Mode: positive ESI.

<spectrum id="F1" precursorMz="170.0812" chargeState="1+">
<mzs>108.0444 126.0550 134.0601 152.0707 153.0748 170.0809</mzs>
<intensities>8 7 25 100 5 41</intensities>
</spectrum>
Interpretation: Neutral losses: H2O to 152.0707, 2 H2O to 134.0601. Likely pyridoxine, Cc1ncc(CO)c(CO)c1O (C8H11NO3, [M+H]+). Likely class: Pyridines and derivatives. RT 18 s.
Chance of each structure for C8H11NO3 [M+H]+: pyridoxine, Cc1ncc(CO)c(CO)c1O, p=0.80; none of these, p=0.20

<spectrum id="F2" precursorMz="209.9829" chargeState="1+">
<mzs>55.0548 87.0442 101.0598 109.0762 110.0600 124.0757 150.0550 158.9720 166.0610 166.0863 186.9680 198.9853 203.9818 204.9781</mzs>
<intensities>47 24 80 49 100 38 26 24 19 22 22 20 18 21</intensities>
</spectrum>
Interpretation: No formula scored well. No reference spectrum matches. RT 16 s.

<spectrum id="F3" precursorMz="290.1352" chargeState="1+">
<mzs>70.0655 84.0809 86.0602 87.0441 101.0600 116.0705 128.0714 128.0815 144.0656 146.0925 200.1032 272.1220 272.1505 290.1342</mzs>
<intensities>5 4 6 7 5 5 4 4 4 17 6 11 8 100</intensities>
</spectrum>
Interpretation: Neutral losses: C6H10O5 to 128.0815. By mass alone: 146.0925 C5H12N3O2+, 144.0656 C6H10NO3+, 116.0705 C5H10NO2+, 101.0600 C5H9O2+, 87.0441 C4H7O2+, 86.0602 C4H8NO+, 84.0809 C5H10N+, 70.0655 C4H8N+. Often a marker: 84.0809 (lysine or pipecolate immonium), 70.0655 (proline immonium); isomers are possible. No formula scored well. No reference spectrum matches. RT 21 s.

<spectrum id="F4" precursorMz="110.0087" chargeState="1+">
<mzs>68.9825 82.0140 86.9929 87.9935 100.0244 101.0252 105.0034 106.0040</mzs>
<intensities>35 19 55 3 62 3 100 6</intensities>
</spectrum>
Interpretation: Probably not a sample metabolite as such: magnesium adduct ion, MgC3H4NO2+. RT 13 s.

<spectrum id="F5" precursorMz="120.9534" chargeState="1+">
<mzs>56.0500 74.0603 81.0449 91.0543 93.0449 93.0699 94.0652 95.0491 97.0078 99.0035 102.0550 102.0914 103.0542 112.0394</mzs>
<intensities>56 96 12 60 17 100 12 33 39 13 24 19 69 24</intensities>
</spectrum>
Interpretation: No formula scored well. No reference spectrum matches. RT 20 s.

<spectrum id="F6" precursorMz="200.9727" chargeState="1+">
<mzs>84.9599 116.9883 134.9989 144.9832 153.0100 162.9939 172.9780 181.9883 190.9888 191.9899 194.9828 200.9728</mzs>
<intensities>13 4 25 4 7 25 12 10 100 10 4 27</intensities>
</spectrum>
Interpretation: Probably not a sample metabolite as such: magnesium adduct ion, MgC8H3NO2S+. RT 14 s.

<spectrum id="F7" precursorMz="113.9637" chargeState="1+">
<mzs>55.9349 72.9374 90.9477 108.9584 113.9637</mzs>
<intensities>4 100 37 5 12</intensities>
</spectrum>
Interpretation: Reads as inorganic or metal-containing ion. RT 3 s.

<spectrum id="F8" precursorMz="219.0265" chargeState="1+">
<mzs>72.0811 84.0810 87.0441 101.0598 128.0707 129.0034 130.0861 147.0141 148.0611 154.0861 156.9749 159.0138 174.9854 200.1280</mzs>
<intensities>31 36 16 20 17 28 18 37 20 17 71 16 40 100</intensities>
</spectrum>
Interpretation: No formula scored well. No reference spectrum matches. RT 17 s.

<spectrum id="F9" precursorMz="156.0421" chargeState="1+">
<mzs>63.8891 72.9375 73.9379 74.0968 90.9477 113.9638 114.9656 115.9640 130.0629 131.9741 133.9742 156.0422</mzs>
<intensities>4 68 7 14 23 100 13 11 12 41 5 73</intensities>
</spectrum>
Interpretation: Reads as inorganic or metal-containing ion. A better scan would help confirm this. RT 4 s.

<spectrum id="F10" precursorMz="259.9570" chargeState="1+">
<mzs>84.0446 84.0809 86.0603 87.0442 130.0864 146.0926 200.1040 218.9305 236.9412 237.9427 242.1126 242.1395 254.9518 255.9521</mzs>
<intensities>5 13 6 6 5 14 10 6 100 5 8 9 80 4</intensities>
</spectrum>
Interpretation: No formula scored well. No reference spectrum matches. RT 19 s.

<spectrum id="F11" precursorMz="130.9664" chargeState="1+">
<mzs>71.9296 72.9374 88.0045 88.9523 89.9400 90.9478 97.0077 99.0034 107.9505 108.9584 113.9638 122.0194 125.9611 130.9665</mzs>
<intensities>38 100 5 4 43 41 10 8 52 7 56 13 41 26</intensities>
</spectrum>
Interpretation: Reads as inorganic or metal-containing ion. RT 4 s.

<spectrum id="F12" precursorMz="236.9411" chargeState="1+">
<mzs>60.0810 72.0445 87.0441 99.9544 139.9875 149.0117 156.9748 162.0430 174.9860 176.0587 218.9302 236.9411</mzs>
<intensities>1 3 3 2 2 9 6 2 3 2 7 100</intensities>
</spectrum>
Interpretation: Reads as inorganic or metal-containing ion. A better scan would help confirm this. RT 15 s.

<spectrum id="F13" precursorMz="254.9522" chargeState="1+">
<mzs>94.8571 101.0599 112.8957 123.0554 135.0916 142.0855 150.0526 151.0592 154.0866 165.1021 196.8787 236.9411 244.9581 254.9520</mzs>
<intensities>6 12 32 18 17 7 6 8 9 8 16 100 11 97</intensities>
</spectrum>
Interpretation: Reads as inorganic or metal-containing ion. A better scan would help confirm this. RT 16 s.

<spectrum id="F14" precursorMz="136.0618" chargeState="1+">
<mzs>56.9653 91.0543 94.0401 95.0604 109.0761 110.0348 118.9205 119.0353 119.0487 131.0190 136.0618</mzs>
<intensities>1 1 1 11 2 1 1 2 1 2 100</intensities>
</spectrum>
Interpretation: Neutral losses: NH3 to 119.0353. The ion is C5H6N5+. RT 17 s.

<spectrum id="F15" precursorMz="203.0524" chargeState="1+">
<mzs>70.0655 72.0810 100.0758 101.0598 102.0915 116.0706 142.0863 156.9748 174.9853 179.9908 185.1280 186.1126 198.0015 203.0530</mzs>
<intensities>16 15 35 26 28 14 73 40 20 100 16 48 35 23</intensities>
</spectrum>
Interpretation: By mass alone: 101.0598 C5H9O2+. No formula scored well. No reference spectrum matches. RT 17 s.

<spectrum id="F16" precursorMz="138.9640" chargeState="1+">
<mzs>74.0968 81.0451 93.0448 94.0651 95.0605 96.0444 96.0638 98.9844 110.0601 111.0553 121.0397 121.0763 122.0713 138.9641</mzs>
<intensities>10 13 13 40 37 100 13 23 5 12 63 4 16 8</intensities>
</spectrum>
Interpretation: No formula scored well. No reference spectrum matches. RT 16 s.

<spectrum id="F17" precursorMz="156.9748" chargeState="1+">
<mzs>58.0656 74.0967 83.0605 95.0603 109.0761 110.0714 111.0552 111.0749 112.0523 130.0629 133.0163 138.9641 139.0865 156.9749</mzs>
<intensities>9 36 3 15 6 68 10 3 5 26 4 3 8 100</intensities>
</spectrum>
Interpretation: No formula scored well. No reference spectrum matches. RT 15 s.

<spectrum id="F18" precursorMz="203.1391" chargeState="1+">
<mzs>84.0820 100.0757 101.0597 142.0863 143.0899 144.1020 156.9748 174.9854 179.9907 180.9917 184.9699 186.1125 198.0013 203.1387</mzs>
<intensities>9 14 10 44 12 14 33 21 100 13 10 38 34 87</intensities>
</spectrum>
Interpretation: Neutral losses: NH3 to 186.1125. Ion formula probably C9H19N2O3+. RT 18 s.

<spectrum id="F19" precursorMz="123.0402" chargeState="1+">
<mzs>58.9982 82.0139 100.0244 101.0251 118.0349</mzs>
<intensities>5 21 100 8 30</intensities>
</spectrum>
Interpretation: Probably not a sample metabolite as such: magnesium adduct ion, MgC4H7N2O+. RT 14 s.

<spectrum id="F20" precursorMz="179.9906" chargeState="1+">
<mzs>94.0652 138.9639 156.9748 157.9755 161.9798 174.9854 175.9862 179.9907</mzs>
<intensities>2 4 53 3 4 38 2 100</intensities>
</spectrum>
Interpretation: Reads as inorganic or metal-containing ion. RT 16 s.

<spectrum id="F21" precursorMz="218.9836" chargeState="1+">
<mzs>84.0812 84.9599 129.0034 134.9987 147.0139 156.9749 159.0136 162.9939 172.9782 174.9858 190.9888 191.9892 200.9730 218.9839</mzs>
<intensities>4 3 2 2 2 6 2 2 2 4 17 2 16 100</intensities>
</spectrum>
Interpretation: Neutral losses: H2O to 200.9730, CO to 190.9888, CH2O2 to 172.9782. Ion formula probably C7H4N2NaO3S+. The call may need more than this one scan. RT 14 s.

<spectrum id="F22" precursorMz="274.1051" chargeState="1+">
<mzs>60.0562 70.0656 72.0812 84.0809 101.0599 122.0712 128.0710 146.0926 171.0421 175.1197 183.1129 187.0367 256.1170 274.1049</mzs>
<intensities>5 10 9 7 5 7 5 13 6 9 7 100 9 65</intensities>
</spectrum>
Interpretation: Ion formula probably C10H21KNO5+. This ion alone may not settle the call. RT 18 s.

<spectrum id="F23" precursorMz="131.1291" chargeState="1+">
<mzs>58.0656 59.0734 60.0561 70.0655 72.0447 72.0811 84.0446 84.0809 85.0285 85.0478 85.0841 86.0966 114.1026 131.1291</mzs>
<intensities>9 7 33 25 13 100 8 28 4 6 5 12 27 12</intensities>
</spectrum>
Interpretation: Neutral losses: NH3 to 114.1026. Likely Agmatine, N=C(N)NCCCCN (C5H14N4, [M+H]+). Likely class: Organonitrogen compounds. RT 16 s.
Chance of each structure for C5H14N4 [M+H]+: Agmatine, N=C(N)NCCCCN, p=0.86; none of these, p=0.14

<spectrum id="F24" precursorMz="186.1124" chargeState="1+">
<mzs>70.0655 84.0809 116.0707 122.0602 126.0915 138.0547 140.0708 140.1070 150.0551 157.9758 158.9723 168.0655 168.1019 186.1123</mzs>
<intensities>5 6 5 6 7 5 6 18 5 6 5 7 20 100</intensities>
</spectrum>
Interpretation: Neutral losses: H2O to 168.1019, CH2O2 to 140.1070, C2H6O to 140.0708, C2H4O2 to 126.0915. Ion C9H16NO3+, likely [M+H]+ of C9H15NO3; structure open. RT 19 s.

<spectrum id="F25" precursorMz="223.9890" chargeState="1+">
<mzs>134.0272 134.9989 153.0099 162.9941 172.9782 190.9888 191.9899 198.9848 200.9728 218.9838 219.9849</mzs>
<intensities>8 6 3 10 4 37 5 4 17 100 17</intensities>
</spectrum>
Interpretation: Reads as metal adduct ion. RT 14 s.

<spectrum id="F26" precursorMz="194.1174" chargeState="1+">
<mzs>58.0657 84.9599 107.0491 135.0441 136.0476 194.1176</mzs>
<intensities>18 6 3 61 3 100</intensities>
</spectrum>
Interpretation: Neutral losses: C3H9N to 135.0441. Tentatively (4-carboxyphenyl)methyl-trimethylazanium, C[N+](C)(C)Cc1ccc(C(=O)O)cc1 (C11H16NO2, [M]+). RT 3 s.
Chance of each structure for C11H16NO2 [M]+: (4-carboxyphenyl)methyl-trimethylazanium, C[N+](C)(C)Cc1ccc(C(=O)O)cc1, p=0.57; (3-carboxyphenyl)methyl-trimethylazanium, C[N+](C)(C)Cc1cccc(C(=O)O)c1, p=0.06; none of these, p=0.37

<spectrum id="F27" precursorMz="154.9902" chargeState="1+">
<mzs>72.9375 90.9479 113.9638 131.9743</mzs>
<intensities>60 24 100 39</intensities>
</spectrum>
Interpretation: Reads as inorganic or metal-containing ion. RT 10 s.

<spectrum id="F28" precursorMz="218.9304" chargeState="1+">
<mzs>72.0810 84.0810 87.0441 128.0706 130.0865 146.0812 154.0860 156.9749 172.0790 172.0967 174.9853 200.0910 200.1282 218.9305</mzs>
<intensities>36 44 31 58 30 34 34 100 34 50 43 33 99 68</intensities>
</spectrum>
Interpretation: No formula scored well. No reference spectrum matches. RT 19 s.

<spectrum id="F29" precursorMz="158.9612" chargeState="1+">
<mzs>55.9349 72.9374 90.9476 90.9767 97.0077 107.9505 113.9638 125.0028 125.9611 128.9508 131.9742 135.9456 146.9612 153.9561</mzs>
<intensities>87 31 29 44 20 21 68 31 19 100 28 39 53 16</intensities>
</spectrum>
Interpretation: Reads as inorganic or metal-containing ion. RT 3 s.

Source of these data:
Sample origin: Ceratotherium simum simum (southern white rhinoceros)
MS platform: Q Exactive
Sex: female
Health: healthy
Setting: zoo
Method: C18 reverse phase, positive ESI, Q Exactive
Material: feces
Latitude and longitude as deposited: 32.88 N, 117.23 W
Extract: methanol-water (1:1)
Title: SD Zoo - Rhino fecal samples 2019
